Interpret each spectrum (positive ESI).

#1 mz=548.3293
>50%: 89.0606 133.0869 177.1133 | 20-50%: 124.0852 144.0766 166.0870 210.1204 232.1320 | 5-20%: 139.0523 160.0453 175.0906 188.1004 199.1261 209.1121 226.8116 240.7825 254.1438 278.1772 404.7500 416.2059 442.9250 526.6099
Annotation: Best ion formula, uncertain: C23H50NO13+. It comes off at 3.8 min.

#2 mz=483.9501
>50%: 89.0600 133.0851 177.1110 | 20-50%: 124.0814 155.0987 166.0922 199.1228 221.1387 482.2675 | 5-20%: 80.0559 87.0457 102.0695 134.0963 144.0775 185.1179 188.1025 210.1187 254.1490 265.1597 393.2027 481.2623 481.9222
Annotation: Low-mass fragments fit 134.0963 C9H12N+, 89.0600 C4H9O2+. It comes off at 3.7 min.

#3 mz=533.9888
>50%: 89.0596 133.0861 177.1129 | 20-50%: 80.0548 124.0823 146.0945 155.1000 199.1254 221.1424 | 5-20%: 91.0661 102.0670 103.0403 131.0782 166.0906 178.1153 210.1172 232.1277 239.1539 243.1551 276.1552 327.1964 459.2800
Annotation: Low-mass fragments fit 89.0596 C4H9O2+. It comes off at 3.8 min.

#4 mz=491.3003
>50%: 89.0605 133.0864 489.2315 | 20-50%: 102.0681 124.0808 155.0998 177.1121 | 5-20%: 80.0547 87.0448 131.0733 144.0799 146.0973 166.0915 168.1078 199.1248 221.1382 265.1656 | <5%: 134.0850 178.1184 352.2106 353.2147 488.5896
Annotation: Best ion formula, uncertain: C28H43O7+. This ion alone may not settle the call. It comes off at 3.8 min.
Peak formulas, by exact mass: 87.0448: C4H7O2+ | 265.1656: C12H25O6+

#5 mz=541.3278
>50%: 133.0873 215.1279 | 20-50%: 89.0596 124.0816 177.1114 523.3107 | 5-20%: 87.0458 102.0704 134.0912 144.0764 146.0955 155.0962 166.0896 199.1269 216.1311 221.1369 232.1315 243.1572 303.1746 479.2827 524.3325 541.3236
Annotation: Low-mass fragments fit 146.0955 C10H12N+, 89.0596 C4H9O2+. It comes off at 3.8 min.

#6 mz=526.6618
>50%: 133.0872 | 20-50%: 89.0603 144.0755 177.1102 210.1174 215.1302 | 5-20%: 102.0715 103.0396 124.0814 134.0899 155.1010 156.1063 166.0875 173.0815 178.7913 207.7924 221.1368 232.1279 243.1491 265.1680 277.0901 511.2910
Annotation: Low-mass fragments fit 144.0755 C5H10N3O2+, 103.0396 C4H7O3+, 89.0603 C4H9O2+. It comes off at 3.8 min.

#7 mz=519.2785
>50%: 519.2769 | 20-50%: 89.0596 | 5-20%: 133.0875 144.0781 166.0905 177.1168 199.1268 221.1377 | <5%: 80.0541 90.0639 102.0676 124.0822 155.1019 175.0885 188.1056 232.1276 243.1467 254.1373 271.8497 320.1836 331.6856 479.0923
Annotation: Best ion formula, uncertain: C25H43O11+. This scan alone may not settle the call. It comes off at 3.8 min.

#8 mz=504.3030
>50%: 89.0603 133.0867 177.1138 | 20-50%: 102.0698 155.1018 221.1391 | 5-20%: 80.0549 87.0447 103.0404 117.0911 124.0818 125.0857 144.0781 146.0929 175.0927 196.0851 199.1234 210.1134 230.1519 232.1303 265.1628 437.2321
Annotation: Best ion formula, uncertain: C21H46NO12+. This scan alone may not settle the call. It comes off at 3.8 min.
Peak formulas, by exact mass: 87.0447: C4H7O2+ | 89.0603: C4H9O2+ | 117.0911: C6H13O2+ | 177.1138: C11H15NO+• | 221.1391: C10H21O5+ | 265.1628: C12H25O6+

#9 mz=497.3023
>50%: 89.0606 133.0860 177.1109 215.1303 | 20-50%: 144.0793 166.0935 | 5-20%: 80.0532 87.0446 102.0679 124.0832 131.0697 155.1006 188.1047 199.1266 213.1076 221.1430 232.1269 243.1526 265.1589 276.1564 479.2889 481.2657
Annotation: Neutral losses: H2O to 479.2889. Low-mass fragments fit 87.0446 C4H7O2+. It comes off at 3.8 min.

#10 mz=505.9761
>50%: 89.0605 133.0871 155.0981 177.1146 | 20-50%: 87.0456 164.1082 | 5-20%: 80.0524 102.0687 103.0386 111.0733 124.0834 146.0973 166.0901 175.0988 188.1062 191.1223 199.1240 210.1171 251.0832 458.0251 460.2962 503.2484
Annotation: Low-mass fragments fit 103.0386 C4H7O3+, 89.0605 C4H9O2+. It comes off at 3.8 min.

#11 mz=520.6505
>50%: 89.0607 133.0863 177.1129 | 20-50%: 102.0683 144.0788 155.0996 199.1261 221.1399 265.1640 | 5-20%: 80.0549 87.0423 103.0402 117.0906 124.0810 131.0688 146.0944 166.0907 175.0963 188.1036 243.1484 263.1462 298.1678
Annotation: Unassigned. It comes off at 3.8 min.

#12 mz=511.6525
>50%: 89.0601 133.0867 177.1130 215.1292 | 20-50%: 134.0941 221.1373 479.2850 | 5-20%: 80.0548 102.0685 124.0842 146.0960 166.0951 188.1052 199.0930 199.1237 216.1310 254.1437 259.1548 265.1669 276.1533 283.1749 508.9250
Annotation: Low-mass fragments fit 146.0960 C10H12N+, 89.0601 C4H9O2+. It comes off at 3.8 min.

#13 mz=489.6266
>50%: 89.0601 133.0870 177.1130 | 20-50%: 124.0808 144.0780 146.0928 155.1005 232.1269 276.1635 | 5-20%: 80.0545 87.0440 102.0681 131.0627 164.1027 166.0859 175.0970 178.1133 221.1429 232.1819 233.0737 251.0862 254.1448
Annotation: Low-mass fragments fit 89.0601 C4H9O2+, 87.0440 C4H7O2+. It comes off at 3.8 min.

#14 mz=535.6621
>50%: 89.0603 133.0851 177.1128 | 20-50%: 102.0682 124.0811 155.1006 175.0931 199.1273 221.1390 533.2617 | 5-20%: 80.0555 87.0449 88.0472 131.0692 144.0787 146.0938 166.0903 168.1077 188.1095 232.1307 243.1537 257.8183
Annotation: Low-mass fragments fit 89.0603 C4H9O2+, 87.0449 C4H7O2+. It comes off at 3.8 min.

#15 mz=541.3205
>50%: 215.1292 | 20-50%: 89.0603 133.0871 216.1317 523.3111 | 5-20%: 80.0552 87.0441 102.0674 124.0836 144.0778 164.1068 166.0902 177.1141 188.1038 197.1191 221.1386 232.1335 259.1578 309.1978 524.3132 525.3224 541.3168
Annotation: Composition C25H49O12+; not identified further. This scan alone may not settle the call. It comes off at 3.8 min.

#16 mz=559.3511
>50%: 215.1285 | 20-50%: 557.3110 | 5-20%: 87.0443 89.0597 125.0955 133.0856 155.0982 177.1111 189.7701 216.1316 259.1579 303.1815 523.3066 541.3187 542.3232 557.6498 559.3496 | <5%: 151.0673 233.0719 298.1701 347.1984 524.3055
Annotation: Low-mass fragments fit 89.0597 C4H9O2+, 87.0443 C4H7O2+. It comes off at 3.8 min.

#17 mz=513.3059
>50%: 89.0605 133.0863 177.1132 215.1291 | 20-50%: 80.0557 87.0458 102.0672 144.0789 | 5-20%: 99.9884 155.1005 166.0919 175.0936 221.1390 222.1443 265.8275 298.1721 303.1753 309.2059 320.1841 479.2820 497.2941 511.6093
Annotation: Low-mass fragments fit 89.0605 C4H9O2+. It comes off at 3.8 min.

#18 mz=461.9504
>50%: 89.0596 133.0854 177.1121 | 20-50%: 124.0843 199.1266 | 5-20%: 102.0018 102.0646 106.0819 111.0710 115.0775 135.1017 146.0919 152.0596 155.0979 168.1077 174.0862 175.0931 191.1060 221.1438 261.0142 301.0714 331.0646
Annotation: Low-mass fragments fit 174.0862 C6H12N3O3+, 146.0919 C5H12N3O2+, 135.1017 C6H15O3+, 89.0596 C4H9O2+. It comes off at 3.7 min.

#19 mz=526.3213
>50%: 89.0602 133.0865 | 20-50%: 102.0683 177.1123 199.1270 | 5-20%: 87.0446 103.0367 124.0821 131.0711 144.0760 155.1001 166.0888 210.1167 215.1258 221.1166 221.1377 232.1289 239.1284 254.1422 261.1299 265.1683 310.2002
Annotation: Low-mass fragments fit 144.0760 C5H10N3O2+, 89.0602 C4H9O2+, 87.0446 C4H7O2+. It comes off at 3.8 min.

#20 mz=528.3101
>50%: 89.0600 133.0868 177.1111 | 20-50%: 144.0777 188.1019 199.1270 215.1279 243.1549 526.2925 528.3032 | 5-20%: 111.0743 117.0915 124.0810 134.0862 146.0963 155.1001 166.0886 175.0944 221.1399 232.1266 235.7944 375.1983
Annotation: Best ion formula, uncertain: C22H46N3O11+. This scan alone may not settle the call. It comes off at 3.8 min.

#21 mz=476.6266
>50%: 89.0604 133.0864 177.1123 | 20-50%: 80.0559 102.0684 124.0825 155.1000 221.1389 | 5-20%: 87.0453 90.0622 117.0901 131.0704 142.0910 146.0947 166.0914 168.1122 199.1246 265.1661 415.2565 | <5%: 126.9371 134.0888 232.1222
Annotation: Low-mass fragments fit 168.1122 C8H14N3O+, 131.0704 C6H11O3+, 89.0604 C4H9O2+. It comes off at 3.8 min.

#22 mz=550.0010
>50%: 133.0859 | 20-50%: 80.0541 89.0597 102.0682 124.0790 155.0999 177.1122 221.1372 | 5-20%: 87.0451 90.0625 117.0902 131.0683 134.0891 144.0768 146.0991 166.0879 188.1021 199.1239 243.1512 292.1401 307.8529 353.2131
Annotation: Low-mass fragments fit 89.0597 C4H9O2+. It comes off at 3.9 min.

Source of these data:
Species: Homo sapiens
Mass spectrometer: maXis impact HD
Extract: 90% ethanol-water
Material: stool (fecal swab)
Method: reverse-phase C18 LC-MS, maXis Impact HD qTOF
Data set: American Gut Phase 1 - Metabolomics
